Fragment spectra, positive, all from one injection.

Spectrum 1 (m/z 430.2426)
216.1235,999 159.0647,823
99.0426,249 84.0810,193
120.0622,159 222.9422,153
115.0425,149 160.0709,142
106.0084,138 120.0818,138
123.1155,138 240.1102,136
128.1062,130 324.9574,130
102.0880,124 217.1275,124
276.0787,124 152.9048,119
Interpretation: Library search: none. No confident formula. Fragments with one fitting formula: 120.0818 C8H10N+, 84.0810 C5H10N+. Possible markers: 84.0810 (lysine or pipecolate immonium). RT = 3.8 min

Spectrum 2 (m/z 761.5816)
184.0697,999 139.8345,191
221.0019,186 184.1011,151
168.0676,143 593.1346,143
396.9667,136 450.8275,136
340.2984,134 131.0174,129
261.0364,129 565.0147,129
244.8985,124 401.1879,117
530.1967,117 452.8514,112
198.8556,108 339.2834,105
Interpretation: Tentative composition C41H82N2O8P+. RT = 6.5 min

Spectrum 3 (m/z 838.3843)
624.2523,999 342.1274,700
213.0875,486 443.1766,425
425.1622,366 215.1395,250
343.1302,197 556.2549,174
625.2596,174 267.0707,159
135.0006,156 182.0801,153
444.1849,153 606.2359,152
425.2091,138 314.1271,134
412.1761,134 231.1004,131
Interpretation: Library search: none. No confident formula. RT = 3.2 min

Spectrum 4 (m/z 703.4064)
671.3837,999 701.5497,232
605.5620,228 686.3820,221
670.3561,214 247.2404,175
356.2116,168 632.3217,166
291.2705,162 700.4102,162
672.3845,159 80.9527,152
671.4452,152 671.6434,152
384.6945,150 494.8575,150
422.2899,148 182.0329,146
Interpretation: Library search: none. Candidate ion formulas, none certain: C40H55N4O7+ (62% of fragment height). Neutral losses: NH3 to 686.3820, CH4O to 671.3837. RT = 11.3 min

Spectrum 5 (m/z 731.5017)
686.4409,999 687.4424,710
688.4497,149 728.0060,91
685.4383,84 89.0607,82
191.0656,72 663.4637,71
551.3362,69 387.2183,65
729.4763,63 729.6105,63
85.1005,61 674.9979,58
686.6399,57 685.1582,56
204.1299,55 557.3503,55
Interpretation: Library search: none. No confident formula. Neutral losses: C2H7N to 686.4409. Fragments with one fitting formula: 89.0607 C4H9O2+, 85.1005 C6H13+. RT = 13.0 min

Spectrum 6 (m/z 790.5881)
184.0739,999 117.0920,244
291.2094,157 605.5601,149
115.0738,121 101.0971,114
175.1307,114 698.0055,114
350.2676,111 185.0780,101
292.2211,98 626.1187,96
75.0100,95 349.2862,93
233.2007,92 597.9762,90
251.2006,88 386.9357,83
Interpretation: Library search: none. No confident formula. Fragments with one fitting formula: 117.0920 C6H13O2+, 101.0971 C6H13O+. RT = 6.5 min

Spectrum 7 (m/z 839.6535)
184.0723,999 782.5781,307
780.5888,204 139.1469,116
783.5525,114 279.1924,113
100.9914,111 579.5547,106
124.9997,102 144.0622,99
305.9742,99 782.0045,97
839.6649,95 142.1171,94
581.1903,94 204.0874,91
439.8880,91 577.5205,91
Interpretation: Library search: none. No confident formula. Fragments with one fitting formula: 139.1469 C10H19+. RT = 9.3 min

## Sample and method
Species named by the depositors: Homo sapiens
Instrument: maXis
Preparation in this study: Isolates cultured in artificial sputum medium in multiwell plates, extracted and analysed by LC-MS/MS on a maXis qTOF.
Medium: artificial sputum medium
Material: culture
Study: CF Strains ASM Media
Keywords: Cystic Fibrosis, isolates, pathogen
